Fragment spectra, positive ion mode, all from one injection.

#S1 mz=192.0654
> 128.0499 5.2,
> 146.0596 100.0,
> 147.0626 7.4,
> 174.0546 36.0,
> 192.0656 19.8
[M+H]+ of C10H9NO3, probably (2-oxo-2,3-dihydro-1H-indol-3-yl)acetic acid, O=C(O)CC1C(O)=Nc2ccccc21. Likely class: Indoles and derivatives. RT = 2.2 min.
Chance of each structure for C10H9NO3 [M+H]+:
(2-oxo-2,3-dihydro-1H-indol-3-yl)acetic acid, O=C(O)CC1C(O)=Nc2ccccc21 (78%)
4-hydroxy-1,2-dihydroquinoline-2-carboxylic acid, O=C(O)C1C=C(O)c2ccccc2N1 (3%)
none of these (19%)
Assigned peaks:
128.0499 C9H6N+ loss of CH2O2 + H2O
146.0596 C9H8NO+ loss of CH2O2
174.0546 C10H8NO2+ loss of H2O
192.0656 C10H10NO3+ (precursor)

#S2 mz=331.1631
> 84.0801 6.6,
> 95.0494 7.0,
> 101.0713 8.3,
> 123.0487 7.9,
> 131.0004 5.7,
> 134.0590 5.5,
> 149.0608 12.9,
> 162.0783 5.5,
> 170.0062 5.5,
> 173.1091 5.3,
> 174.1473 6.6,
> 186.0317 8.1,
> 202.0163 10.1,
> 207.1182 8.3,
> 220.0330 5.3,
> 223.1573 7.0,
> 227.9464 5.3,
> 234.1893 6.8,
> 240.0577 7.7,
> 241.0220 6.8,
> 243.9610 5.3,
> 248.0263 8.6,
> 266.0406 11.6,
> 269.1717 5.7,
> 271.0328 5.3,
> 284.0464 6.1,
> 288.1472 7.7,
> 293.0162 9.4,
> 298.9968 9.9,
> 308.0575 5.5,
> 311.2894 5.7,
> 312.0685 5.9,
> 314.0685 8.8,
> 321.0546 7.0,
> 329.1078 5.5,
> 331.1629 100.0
Best ion formula, uncertain: C18H23N2O4+. A better scan would help confirm this. RT = 2.2 min

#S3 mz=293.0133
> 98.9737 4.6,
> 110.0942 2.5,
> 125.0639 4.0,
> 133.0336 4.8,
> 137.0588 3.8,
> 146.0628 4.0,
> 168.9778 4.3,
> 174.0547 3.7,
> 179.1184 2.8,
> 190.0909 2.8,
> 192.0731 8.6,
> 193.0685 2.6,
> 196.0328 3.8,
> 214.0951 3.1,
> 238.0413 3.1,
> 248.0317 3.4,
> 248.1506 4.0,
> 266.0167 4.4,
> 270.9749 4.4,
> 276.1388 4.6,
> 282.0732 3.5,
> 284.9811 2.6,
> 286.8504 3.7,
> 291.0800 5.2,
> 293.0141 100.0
Best ion formula, uncertain: C9H10N4NaO2S2+. A better scan would help confirm this. RT = 2.2 min

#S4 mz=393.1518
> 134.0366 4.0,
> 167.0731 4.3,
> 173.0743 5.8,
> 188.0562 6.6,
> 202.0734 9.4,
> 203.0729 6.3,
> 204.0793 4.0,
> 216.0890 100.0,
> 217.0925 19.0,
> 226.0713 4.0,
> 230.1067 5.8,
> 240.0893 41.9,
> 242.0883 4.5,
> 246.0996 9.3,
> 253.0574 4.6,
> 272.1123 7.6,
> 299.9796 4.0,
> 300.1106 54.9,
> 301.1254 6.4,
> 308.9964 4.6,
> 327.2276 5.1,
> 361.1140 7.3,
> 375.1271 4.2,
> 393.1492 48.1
Likely formula C16H20N6O6 ([M+H]+, ion C16H21N6O6+). RT = 2.3 min.
Chance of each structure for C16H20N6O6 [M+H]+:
COC(=O)NC(C(=O)OC)C(O)Cc1c(C)nc2n(C)c3nc[nH]c3c(=O)n12 (39%)
none of these (61%)
Assigned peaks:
202.0734 C9H8N5O+
216.0890 C10H10N5O+
240.0893 C12H10N5O+
242.0883 C8H12N5O4+
246.0996 C11H12N5O2+
253.0574 C9H9N4O5+
300.1106 C14H14N5O3+ loss of C2H7NO3
301.1254 C10H17N6O5+ loss of C6H4O
393.1492 C16H21N6O6+ (precursor)

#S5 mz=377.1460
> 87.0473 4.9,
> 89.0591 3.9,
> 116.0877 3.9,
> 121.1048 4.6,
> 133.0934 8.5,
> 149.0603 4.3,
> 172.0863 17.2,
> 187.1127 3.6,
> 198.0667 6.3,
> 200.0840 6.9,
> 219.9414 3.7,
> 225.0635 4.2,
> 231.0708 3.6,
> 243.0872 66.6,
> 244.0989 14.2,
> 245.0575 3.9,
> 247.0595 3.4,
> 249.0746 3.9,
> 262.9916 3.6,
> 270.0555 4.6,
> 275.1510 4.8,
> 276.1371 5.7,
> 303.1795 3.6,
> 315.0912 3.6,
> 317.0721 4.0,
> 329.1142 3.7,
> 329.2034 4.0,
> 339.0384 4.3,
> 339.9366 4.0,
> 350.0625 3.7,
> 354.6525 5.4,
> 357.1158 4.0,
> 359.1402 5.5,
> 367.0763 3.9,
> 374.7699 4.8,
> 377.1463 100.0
[M+H]+ of C17H20N4O6; best candidate, uncertain: Riboflavin, Cc1cc2nc3c(=O)[nH]c(=O)nc-3n(CC(O)C(O)C(O)CO)c2cc1C. Likely class: Pteridines and derivatives. RT = 2.3 min.
Chance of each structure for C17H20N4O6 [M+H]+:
Riboflavin, Cc1cc2nc3c(=O)[nH]c(=O)nc-3n(CC(O)C(O)C(O)CO)c2cc1C (56%)
Cc1ccc2c(nc3c(=O)[nH]c(=O)nc-3n2CC(O)C(O)C(O)CO)c1C (9%)
none of these (35%)
Assigned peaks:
89.0591 C4H9O2+
149.0603 C9H9O2+
172.0863 C10H10N3+
187.1127 C13H15O+
198.0667 C11H8N3O+
231.0708 C7H11N4O5+
244.0989 C14H14NO3+
245.0575 C12H9N2O4+
247.0595 C13H11O5+
275.1510 C14H19N4O2+
377.1463 C17H21N4O6+ (precursor)

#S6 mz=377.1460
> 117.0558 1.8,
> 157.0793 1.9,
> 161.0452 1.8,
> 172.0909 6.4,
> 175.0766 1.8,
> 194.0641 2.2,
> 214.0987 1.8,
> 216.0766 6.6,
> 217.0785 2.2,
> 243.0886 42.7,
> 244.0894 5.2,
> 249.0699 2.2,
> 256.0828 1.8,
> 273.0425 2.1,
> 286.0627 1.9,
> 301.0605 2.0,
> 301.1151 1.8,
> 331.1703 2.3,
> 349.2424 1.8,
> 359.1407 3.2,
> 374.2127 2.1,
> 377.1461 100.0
[M+H]+ of C17H20N4O6; best candidate, uncertain: Riboflavin, Cc1cc2nc3c(=O)[nH]c(=O)nc-3n(CC(O)C(O)C(O)CO)c2cc1C. Likely class: Pteridines and derivatives. RT = 2.3 min.
Chance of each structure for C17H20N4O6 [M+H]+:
Riboflavin, Cc1cc2nc3c(=O)[nH]c(=O)nc-3n(CC(O)C(O)C(O)CO)c2cc1C (56%)
Cc1ccc2c(nc3c(=O)[nH]c(=O)nc-3n2CC(O)C(O)C(O)CO)c1C (9%)
none of these (35%)
Assigned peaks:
117.0558 C5H9O3+
175.0766 C11H11O2+
214.0987 C12H12N3O+
216.0766 C11H10N3O2+
243.0886 C12H11N4O2+
256.0828 C11H14NO6+
301.1151 C11H17N4O6+ loss of C6H4
377.1461 C17H21N4O6+ (precursor)

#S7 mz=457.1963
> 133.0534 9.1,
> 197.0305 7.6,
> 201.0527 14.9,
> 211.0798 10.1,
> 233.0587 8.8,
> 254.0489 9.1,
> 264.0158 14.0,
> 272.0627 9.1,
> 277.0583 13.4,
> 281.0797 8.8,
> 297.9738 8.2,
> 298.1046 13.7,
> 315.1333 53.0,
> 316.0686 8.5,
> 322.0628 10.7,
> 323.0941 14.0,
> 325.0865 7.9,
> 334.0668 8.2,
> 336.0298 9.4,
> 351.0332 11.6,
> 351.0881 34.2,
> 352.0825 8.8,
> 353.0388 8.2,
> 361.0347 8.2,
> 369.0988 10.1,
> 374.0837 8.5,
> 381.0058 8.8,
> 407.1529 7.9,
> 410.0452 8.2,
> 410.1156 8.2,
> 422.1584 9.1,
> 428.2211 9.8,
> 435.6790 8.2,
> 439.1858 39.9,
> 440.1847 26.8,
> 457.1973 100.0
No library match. Formula: undetermined. Losses from the precursor: H2O to 439.1858, H2O + NH3 to 422.1584. RT = 2.4 min

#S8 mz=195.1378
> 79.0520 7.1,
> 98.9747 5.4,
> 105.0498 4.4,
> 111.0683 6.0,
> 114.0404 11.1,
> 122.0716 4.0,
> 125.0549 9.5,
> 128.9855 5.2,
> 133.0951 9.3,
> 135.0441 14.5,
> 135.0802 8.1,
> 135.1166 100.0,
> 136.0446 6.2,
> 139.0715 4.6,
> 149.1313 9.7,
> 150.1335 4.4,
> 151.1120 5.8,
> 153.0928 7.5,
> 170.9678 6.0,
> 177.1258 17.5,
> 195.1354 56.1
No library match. Candidate ion formulas, none certain: C12H19O2+ (33% of fragment height). Assuming C12H19O2+: fragments: 151.1120 C10H15O+, 149.1313 C11H17+, 135.1166 C10H15+, 135.0802 C9H11O+. Losses from the precursor: C2H4O2 to 135.1166. RT = 2.5 min

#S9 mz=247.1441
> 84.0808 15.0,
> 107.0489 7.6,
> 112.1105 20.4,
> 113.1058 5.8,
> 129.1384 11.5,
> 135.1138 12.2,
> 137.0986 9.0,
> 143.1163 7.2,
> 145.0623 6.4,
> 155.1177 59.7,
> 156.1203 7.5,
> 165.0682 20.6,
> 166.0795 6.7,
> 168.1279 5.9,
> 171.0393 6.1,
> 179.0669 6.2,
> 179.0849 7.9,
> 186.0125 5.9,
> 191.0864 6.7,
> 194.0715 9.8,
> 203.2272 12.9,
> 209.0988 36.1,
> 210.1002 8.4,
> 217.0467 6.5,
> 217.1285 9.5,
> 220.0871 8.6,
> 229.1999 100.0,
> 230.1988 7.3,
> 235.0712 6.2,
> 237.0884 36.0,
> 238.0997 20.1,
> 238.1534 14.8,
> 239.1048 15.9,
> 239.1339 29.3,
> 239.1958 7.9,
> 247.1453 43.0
Best ion formula, uncertain: C14H19N2O2+. A better scan would help confirm this. Some main peaks are unassigned, so the spectrum may be mixed. RT = 2.5 min

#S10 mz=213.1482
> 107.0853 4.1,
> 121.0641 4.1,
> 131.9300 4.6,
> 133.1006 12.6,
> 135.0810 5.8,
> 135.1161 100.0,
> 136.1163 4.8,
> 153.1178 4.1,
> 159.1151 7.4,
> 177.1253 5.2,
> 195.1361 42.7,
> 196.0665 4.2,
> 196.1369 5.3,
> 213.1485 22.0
Likely formula C12H20O3 ([M+H]+, ion C12H21O3+). A better scan would help confirm this. RT = 2.5 min.
Chance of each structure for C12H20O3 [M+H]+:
cucurbic acid, CCC=CCC1C(O)CCC1CC(=O)O (44%)
CCC=CCC1CCC(O)C1CC(=O)O (4%)
CCCCCC12OC(=O)CC1CCC2O (3%)
none of these (49%)
Assigned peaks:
107.0853 C8H11+
133.1006 C10H13+ loss of C2H8O3
135.0810 C9H11O+ loss of C3H10O2
135.1161 C10H15+ loss of C2H6O3
213.1485 C12H21O3+ (precursor)

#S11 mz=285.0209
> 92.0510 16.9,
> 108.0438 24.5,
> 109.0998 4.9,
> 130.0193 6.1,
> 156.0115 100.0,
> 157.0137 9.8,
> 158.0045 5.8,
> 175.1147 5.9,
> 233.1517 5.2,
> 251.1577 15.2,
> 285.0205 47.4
[M+H]+ of C10H9ClN4O2S; best candidate, uncertain: Sulfachloropyridazine, Nc1ccc(S(=O)(=O)Nc2ccc(Cl)nn2)cc1. Likely class: Benzene and substituted derivatives. A better scan would help confirm this. RT = 2.5 min.
Chance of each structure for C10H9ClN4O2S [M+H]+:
Sulfachloropyridazine, Nc1ccc(S(=O)(=O)Nc2ccc(Cl)nn2)cc1 (54%)
Sulfaclozine, Nc1ccc(S(=O)(=O)Nc2cncc(Cl)n2)cc1 (33%)
sulfachlorpyrazine, Nc1ccc(S(=O)(=O)Nc2cnc(Cl)cn2)cc1 (3%)
none of these (10%)
Assigned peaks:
108.0438 C6H6NO+
156.0115 C6H6NO2S+
285.0205 C10H10ClN4O2S+ (precursor)

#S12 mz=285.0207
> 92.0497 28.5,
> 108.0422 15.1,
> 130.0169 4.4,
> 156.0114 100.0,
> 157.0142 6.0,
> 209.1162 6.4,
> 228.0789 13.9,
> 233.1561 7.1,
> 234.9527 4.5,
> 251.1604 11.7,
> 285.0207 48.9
[M+H]+ of C10H9ClN4O2S; best candidate, uncertain: Sulfachloropyridazine, Nc1ccc(S(=O)(=O)Nc2ccc(Cl)nn2)cc1. Likely class: Benzene and substituted derivatives. A better scan would help confirm this. RT = 2.5 min.
Chance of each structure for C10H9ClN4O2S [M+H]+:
Sulfachloropyridazine, Nc1ccc(S(=O)(=O)Nc2ccc(Cl)nn2)cc1 (54%)
Sulfaclozine, Nc1ccc(S(=O)(=O)Nc2cncc(Cl)n2)cc1 (33%)
sulfachlorpyrazine, Nc1ccc(S(=O)(=O)Nc2cnc(Cl)cn2)cc1 (3%)
none of these (10%)
Assigned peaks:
92.0497 C6H6N+
130.0169 C4H5ClN3+
156.0114 C6H6NO2S+
285.0207 C10H10ClN4O2S+ (precursor)

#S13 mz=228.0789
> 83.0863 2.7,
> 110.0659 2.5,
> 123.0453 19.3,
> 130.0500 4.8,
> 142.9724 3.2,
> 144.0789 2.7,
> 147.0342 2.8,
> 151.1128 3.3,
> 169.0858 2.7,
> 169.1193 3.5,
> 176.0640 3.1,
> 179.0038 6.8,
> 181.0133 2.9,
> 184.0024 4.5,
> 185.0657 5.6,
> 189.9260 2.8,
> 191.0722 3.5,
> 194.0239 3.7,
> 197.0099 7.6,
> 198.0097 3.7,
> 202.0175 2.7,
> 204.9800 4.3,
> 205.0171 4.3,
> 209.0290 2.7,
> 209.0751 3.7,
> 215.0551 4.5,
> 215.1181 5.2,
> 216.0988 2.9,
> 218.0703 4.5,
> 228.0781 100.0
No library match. Formula: undetermined. Low-mass fragments fit 151.1128 C10H15O+, 123.0453 C7H7O2+, 83.0863 C6H11+. RT = 2.6 min

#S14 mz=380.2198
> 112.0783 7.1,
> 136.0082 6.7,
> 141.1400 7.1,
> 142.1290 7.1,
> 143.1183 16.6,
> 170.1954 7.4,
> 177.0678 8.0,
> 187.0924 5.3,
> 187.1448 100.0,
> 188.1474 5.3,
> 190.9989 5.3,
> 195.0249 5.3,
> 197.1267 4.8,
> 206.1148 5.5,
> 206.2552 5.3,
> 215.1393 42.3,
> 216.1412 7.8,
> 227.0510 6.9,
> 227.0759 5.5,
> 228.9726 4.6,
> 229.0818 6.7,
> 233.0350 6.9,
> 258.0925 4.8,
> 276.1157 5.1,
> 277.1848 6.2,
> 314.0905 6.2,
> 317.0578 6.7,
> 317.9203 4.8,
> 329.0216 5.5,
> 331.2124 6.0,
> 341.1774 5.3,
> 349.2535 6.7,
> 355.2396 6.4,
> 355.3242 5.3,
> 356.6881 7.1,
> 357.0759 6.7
Likely formula C19H29N3O5 ([M+H]+, ion C19H30N3O5+). A better scan would help confirm this. RT = 2.6 min.
Chance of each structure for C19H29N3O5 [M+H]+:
Thr-Ile-Phe, CCC(C)C(NC(=O)C(N)C(C)O)C(=O)NC(Cc1ccccc1)C(=O)O (14%)
Thr-Leu-Phe, CC(C)CC(NC(=O)C(N)C(C)O)C(=O)NC(Cc1ccccc1)C(=O)O (6%)
Ile-Thr-Phe, CCC(C)C(N)C(=O)NC(C(=O)NC(Cc1ccccc1)C(=O)O)C(C)O (3%)
none of these (77%)
Assigned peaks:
143.1183 C7H15N2O+
187.1448 C9H19N2O2+
215.1393 C10H19N2O3+
229.0818 C9H13N2O5+

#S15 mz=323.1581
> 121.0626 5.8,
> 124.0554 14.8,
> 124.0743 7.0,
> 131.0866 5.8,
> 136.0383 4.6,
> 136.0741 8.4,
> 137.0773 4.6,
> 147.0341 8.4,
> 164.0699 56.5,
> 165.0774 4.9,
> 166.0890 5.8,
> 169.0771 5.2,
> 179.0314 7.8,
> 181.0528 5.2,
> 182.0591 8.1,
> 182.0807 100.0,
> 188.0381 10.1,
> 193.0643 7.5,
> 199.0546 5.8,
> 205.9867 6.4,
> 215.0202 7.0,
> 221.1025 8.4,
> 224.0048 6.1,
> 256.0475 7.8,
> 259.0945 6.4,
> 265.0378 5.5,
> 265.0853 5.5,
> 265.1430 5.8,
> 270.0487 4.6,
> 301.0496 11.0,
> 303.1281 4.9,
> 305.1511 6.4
Best ion formula, uncertain: C16H23N2O5+. A better scan would help confirm this. RT = 2.6 min.
Assigned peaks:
131.0866 C10H11+
136.0383 C7H6NO2+
164.0699 C9H10NO2+
169.0771 C11H9N2+
182.0807 C9H12NO3+
193.0643 C14H9O+
259.0945 C15H15O4+ loss of CH8N2O
265.1430 C15H21O4+ loss of CH2N2O
305.1511 C16H21N2O4+ loss of H2O

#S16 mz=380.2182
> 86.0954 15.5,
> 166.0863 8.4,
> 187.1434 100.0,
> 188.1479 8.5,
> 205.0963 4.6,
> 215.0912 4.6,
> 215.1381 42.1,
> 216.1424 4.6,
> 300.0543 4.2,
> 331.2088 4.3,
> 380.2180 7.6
Likely formula C19H29N3O5 ([M+H]+, ion C19H30N3O5+). A better scan would help confirm this. RT = 2.6 min.
Chance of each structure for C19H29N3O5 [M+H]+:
Thr-Ile-Phe, CCC(C)C(NC(=O)C(N)C(C)O)C(=O)NC(Cc1ccccc1)C(=O)O (14%)
Thr-Leu-Phe, CC(C)CC(NC(=O)C(N)C(C)O)C(=O)NC(Cc1ccccc1)C(=O)O (6%)
Ile-Thr-Phe, CCC(C)C(N)C(=O)NC(C(=O)NC(Cc1ccccc1)C(=O)O)C(C)O (3%)
none of these (77%)
Assigned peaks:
86.0954 C5H12N+
166.0863 C9H12NO2+
187.1434 C9H19N2O2+
205.0963 C11H13N2O2+
215.0912 C10H15O5+
215.1381 C10H19N2O3+
380.2180 C19H30N3O5+ (precursor)

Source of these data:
Species: Homo sapiens
Acquired on: impact
Preparation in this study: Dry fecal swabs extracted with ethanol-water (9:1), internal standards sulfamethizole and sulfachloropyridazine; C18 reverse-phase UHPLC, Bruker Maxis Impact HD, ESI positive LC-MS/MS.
Clinical group: healthy
Extract: ethanol-water (9:1)
Material: feces
Time: day 18
Method: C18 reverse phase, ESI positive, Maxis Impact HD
Data set: Malawi Legume Study
Tags: Stool, metabolomics
